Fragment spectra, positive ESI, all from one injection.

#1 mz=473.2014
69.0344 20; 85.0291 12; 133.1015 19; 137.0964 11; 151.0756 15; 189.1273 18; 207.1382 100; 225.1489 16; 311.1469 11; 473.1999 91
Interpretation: Candidate ion formulas, none certain: C22H33O11+ (81% of fragment height). If right, neutral C22H32O11, [M+H]+. Under C22H33O11+: fragments: 225.1489 C13H21O3+, 207.1382 C13H19O2+, 189.1273 C13H17O+, 151.0756 C9H11O2+, 137.0964 C9H13O+, 133.1015 C10H13+, 85.0291 C4H5O2+, 69.0344 C4H5O+. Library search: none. Energy setting: 27.5.

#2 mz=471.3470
67.0551 48 C5H7+; 71.0499 37 C4H7O+; 81.0706 59 C6H9+; 95.0860 53 C7H11+; 107.0860 41 C8H11+; 119.0859 41 C9H11+; 133.1012 37 C10H13+; 134.9819 100; 313.2526 39 C22H33O+; 453.3365 43 C30H45O3+ loss of H2O
Interpretation: The ion is C30H47O4+. Energy setting: 27.5.
Candidates for C30H46O4 [M+H]+, with the chance of each: CC(C1OC(C)(C)C(O)C1O)C1CCC2(C)C3=CCC4C(C)(C)C(=O)CCC4(C)C3=CCC12C 0.06 | C=C(C)C1CCC2(C(=O)O)CCC3(C)C(CCC4C5(C)CCC(=O)C(C)(C)C5C(O)CC43C)C12 0.04 | CC1(C)OC1C1CC(C2CCC3(C)C4=CCC5C(C)(C)C(=O)CCC5(C)C4CCC23C)C(O)O1 0.04 | none of these 0.86

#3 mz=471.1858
69.0343 22 C4H5O+; 85.0291 27 C4H5O2+; 91.0548 22 C7H7+; 93.0704 57 C7H9+; 121.0650 81 C8H9O+; 127.0391 19 C6H7O3+; 149.0961 35 C10H13O+; 205.1224 58 C13H17O2+; 223.0602 100 C11H11O5+; 223.1329 94 C13H19O3+
Interpretation: Ion formula probably C22H31O11+. Energy setting: 27.5.

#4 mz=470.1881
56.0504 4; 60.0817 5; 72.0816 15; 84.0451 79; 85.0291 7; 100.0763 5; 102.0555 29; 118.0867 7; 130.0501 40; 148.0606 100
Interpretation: By mass alone: 130.0501 C5H8NO3+, 118.0867 C5H12NO2+, 102.0555 C4H8NO2+, 85.0291 C4H5O2+, 84.0451 C4H6NO+. Possible markers: 84.0451 (glutamate or glutamine fragment). Candidate ion formulas, none certain: C19H36NO8S2+ (76% of fragment height). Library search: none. Energy setting: 27.5.

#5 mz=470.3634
67.0552 26 C5H7+; 69.0344 55 C4H5O+; 81.0706 31 C6H9+; 93.0704 25 C7H9+; 95.0498 39 C6H7O+; 95.0862 30 C7H11+; 121.1017 28 C9H13+; 161.1327 29 C12H17+; 313.2525 58 C22H33O+; 381.2791 100 C26H37O2+ loss of C4H11NO
Interpretation: Ion C30H48NO3+, likely [M+NH4]+ of C30H44O3; structure open. Energy setting: 27.5.

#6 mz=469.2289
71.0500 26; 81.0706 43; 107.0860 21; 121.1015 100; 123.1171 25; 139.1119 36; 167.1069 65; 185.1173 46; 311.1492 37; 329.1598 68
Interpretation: By mass alone: 139.1119 C9H15O+, 123.1171 C9H15+, 121.1015 C9H13+, 107.0860 C8H11+, 81.0706 C6H9+. Formula: undetermined. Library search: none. Energy setting: 27.5.

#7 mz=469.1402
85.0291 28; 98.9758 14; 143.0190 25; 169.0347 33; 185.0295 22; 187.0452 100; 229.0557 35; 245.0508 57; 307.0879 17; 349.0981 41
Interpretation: Losses from the precursor: C6H10O5 to 307.0879. By mass alone: 85.0291 C4H5O2+. Formula: undetermined. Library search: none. Energy setting: 27.5.

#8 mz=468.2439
69.0343 22 C4H5O+; 81.0706 37 C6H9+; 107.0860 30 C8H11+; 108.0813 25; 121.1014 80 C9H13+; 123.1172 27 C9H15+; 153.0184 100 C7H5O4+; 167.1068 64 C10H15O2+; 185.1174 45 C10H17O3+; 329.1593 62
Interpretation: Ion formula probably C20H38NO11+. Energy setting: 27.5.

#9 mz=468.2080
72.0452 31 C3H6NO+; 90.0556 46 C3H8NO2+; 109.0289 32 C6H5O2+; 124.0760 29 C7H10NO+; 184.0971 40 C9H14NO3+; 202.1076 99 C9H16NO4+; 220.1180 28 C9H18NO5+; 328.1393 100; 338.1203 79; 364.1606 46 C15H26NO9+
Interpretation: Ion C19H34NO12+, likely [M+H]+ of C19H33NO12; structure open. Energy setting: 27.5.

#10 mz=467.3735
57.0708 29 C4H9+; 67.0551 81 C5H7+; 71.0864 20 C5H11+; 81.0706 22 C6H9+; 83.0863 12 C6H11+; 85.1019 11 C6H13+; 95.0861 23 C7H11+; 109.1016 59 C8H13+; 173.1174 17 C9H17O3+; 467.3733 100 C28H51O5+ precursor
Interpretation: Ion formula probably C28H51O5+. Energy setting: 27.5.

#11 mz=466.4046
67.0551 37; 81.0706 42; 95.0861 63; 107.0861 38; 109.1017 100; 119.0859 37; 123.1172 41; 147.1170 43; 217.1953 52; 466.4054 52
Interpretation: Candidate ion formulas, none certain: C32H52NO+ (86% of fragment height). If right, neutral C32H51NO, [M+H]+. Under C32H52NO+: fragment formulas: 217.1953 C16H25+, 147.1170 C11H15+, 123.1172 C9H15+, 119.0859 C9H11+, 109.1017 C8H13+, 107.0861 C8H11+, 95.0861 C7H11+, 81.0706 C6H9+, 67.0551 C5H7+. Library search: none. Energy setting: 27.5.

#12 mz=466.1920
74.0608 100 C3H8NO+; 100.0762 15 C5H10NO+; 116.0710 53 C5H10NO2+; 120.0658 20 C4H10NO3+; 124.0760 14 C7H10NO+; 144.0656 72 C6H10NO3+; 146.0812 31 C6H12NO3+; 270.0974 16 C12H16NO6+; 288.1080 20 C12H18NO7+; 306.1183 10 C12H20NO8+
Interpretation: Ion formula probably C19H32NO12+. Energy setting: 27.5.

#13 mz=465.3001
93.0704 26 C7H9+; 105.0703 26 C8H9+; 119.0859 32 C9H11+; 135.0805 22 C9H11O+; 145.1013 31 C11H13+; 149.0963 28 C10H13O+; 303.0500 100; 421.2740 66 C28H37O3+ loss of C2H4O; 447.2901 21 C30H39O3+ loss of H2O; 465.2995 76 C30H41O4+ precursor
Interpretation: The ion is C30H41O4+. Energy setting: 27.5.

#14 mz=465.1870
243.0879 9 C11H15O6+; 255.1125 9 C15H15N2O2+; 299.1393 11 C17H19N2O3+; 303.0506 14 C15H11O7+; 315.1336 27; 316.1412 14; 399.1544 10 C18H25NO9+•; 429.1658 24 C22H25N2O7+ loss of 2 H2O; 447.1765 52 C22H27N2O8+ loss of H2O; 465.1872 100 C22H29N2O9+ precursor
Interpretation: Ion formula probably C22H29N2O9+. Energy setting: 27.5.

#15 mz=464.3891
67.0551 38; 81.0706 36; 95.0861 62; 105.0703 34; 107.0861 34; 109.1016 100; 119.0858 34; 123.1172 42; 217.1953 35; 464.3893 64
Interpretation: Candidate ion formulas, none certain: C32H50NO+ (83% of fragment height). Under C32H50NO+: assigned ions: 217.1953 C16H25+, 123.1172 C9H15+, 119.0858 C9H11+, 109.1016 C8H13+, 107.0861 C8H11+, 105.0703 C8H9+, 95.0861 C7H11+, 81.0706 C6H9+, 67.0551 C5H7+. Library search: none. Energy setting: 27.5.

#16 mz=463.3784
57.0707 37 C4H9+; 69.0707 61 C5H9+; 71.0861 37 C5H11+; 81.0706 52 C6H9+; 95.0861 73 C7H11+; 97.1018 36 C7H13+; 107.0859 51 C8H11+; 109.1014 40 C8H13+; 427.3560 58; 445.3676 100 C29H49O3+ loss of H2O
Interpretation: Ion C29H51O4+, likely [M+H]+ of C29H50O4; structure open. Energy setting: 27.5.

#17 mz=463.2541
67.0551 45 C5H7+; 81.0706 94 C6H9+; 93.0704 100 C7H9+; 95.0862 98 C7H11+; 107.0860 55 C8H11+; 109.1017 53 C8H13+; 113.0965 83 C7H13O+; 119.0857 46 C9H11+; 139.0753 57 C8H11O2+; 157.0863 65 C8H13O3+
Interpretation: Ion formula probably C22H39O10+. Energy setting: 27.5.

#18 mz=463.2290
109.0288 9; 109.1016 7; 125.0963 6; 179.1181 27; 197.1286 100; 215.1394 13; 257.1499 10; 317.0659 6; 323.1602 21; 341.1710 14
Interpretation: By mass alone: 125.0963 C8H13O+, 109.1016 C8H13+, 109.0288 C6H5O2+. Candidate ion formulas, none certain: C20H35N2O10+ (75% of fragment height). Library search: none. Energy setting: 27.5.

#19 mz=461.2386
69.0343 64 C4H5O+; 69.0707 46 C5H9+; 81.0342 59 C5H5O+; 85.0291 92 C4H5O2+; 95.0861 42 C7H11+; 109.0289 61 C6H5O2+; 127.0392 100 C6H7O3+; 177.1640 72 C13H21+; 195.1745 73 C13H23O+; 213.1850 75 C13H25O2+
Interpretation: Ion C22H37O10+, likely [M+H]+ of C22H36O10; structure open. Energy setting: 27.5.

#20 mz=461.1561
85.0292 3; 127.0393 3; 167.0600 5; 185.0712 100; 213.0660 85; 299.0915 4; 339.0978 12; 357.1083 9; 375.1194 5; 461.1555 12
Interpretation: Candidate ion formulas, none certain: C22H25N2O9+ (82% of fragment height). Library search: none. Energy setting: 27.5.

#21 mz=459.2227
81.0706 17 C6H9+; 95.0861 27 C7H11+; 107.0859 19 C8H11+; 109.1016 88 C8H13+; 119.0859 29 C9H11+; 133.1014 17 C10H13+; 135.1170 77 C10H15+; 175.1483 33 C13H19+; 193.1590 48 C13H21O+; 211.1694 100 C13H23O2+
Interpretation: Tentatively CC1=CC(=O)CC(C)(C)C1CCC(C)OC1OC(COC(=O)CC(=O)O)C(O)C(O)C1O or a related isomer (C22H34O10, [M+H]+). Class: Fatty Acyls. Energy setting: 27.5.
Candidates for C22H34O10 [M+H]+, with the chance of each: CC1=CC(=O)CC(C)(C)C1CCC(C)OC1OC(COC(=O)CC(=O)O)C(O)C(O)C1O 0.68 | none of these 0.32

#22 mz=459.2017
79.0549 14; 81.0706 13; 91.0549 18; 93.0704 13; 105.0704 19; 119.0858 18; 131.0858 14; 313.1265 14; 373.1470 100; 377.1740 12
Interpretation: By mass alone: 131.0858 C10H11+, 119.0858 C9H11+, 105.0704 C8H9+, 93.0704 C7H9+, 91.0549 C7H7+, 81.0706 C6H9+, 79.0549 C6H7+. Possible markers: 91.0549 (benzyl or tropylium). Formula: undetermined. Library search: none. Energy setting: 27.5.

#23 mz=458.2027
82.0658 12 C5H8N+; 85.0292 3; 100.0763 38 C5H10NO+; 103.0548 6 C8H7+; 120.0812 100 C8H10N+; 131.0495 2; 136.0620 17; 151.0392 4 C8H7O3+; 166.0866 54 C9H12NO2+; 259.0757 2
Interpretation: Ion formula probably C21H32NO10+. Class: Carboxylic acids and derivatives. Energy setting: 27.5.

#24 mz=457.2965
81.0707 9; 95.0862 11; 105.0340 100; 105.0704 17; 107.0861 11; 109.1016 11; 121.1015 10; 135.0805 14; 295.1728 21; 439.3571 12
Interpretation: By mass alone: 135.0805 C9H11O+, 121.1015 C9H13+, 109.1016 C8H13+, 107.0861 C8H11+, 105.0704 C8H9+, 95.0862 C7H11+. Candidate ion formulas, none certain: C29H37N4O+ (72% of fragment height). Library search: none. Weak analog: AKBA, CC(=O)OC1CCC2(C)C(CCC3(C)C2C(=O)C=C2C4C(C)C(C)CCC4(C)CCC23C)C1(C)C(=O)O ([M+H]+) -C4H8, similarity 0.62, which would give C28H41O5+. Energy setting: 27.5.

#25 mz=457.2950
69.0343 86 C4H5O+; 105.0704 65 C8H9+; 107.0860 69 C8H11+; 119.0858 75 C9H11+; 133.1014 56 C10H13+; 145.1013 56 C11H13+; 149.0963 100 C10H13O+; 183.1172 55 C14H15+; 379.2639 89 C26H35O2+ loss of C2H6O3; 397.2736 59 C26H37O3+ loss of C2H4O2
Interpretation: Ion C28H41O5+, likely [M+H]+ of C28H40O5; structure open. Energy setting: 27.5.
Candidates for C28H40O5 [M+H]+, with the chance of each: CC(=O)OC1CC2C(C)(C)C(=O)C=CC2(C)C2CCC3(C)C(=CCC3C(CO)CC=O)C12C 0.19 | CC(=O)OC1CC2C(C)(C)C(=O)C=CC2(C)C2CCC3(C)C(=CCC3C3COC(O)C3)C12C 0.19 | CC(=O)OC1CC2(C)C3=CCC(C4COC(O)C4)C3(C)CCC2C2(C)C=CC(=O)C(C)(C)C12 0.04 | none of these 0.58

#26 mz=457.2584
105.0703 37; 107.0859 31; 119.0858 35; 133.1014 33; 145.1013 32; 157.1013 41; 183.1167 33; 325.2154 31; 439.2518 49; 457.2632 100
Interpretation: By mass alone: 157.1013 C12H13+, 145.1013 C11H13+, 133.1014 C10H13+, 119.0858 C9H11+, 107.0859 C8H11+, 105.0703 C8H9+. Formula: undetermined. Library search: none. Energy setting: 27.5.

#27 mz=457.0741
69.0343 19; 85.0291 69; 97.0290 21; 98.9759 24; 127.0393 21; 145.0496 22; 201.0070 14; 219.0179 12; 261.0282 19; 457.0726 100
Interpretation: By mass alone: 127.0393 C6H7O3+, 97.0290 C5H5O2+, 85.0291 C4H5O2+. Formula: undetermined. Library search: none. Energy setting: 27.5.

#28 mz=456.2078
81.0706 31 C6H9+; 85.0290 15 C4H5O2+; 97.0289 21 C5H5O2+; 100.0762 30; 109.0653 49 C7H9O+; 127.0394 18 C6H7O3+; 137.0598 100 C8H9O2+; 155.0702 29 C8H11O3+; 173.0811 84 C8H13O4+; 191.0914 19 C8H15O5+
Interpretation: Ion formula probably C18H34NO12+. Energy setting: 27.5.

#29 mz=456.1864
60.0453 12 C2H6NO+; 103.0547 15 C8H7+; 106.0656 59 C7H8N+; 107.0497 11 C7H7O+; 109.0289 12 C6H5O2+; 131.0493 100 C9H7O+; 148.0759 42 C9H10NO+; 190.0864 59 C11H12NO2+; 208.0967 8 C11H14NO3+; 257.0814 7
Interpretation: Ion C21H30NO10+, likely [M+H]+ of C21H29NO10; structure open. Energy setting: 27.5.

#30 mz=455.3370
67.0551 36 C5H7+; 69.0708 44 C5H9+; 81.0707 85 C6H9+; 85.0292 66 C4H5O2+; 93.0705 31 C7H9+; 95.0862 100 C7H11+; 105.0704 28 C8H9+; 107.0860 39 C8H11+; 109.1016 71 C8H13+; 123.1172 35 C9H15+
Interpretation: Ion formula probably C26H47O6+. Energy setting: 27.5.

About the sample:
Study organism: Melia azedarach
Acquired on: Q Exactive
Dataset: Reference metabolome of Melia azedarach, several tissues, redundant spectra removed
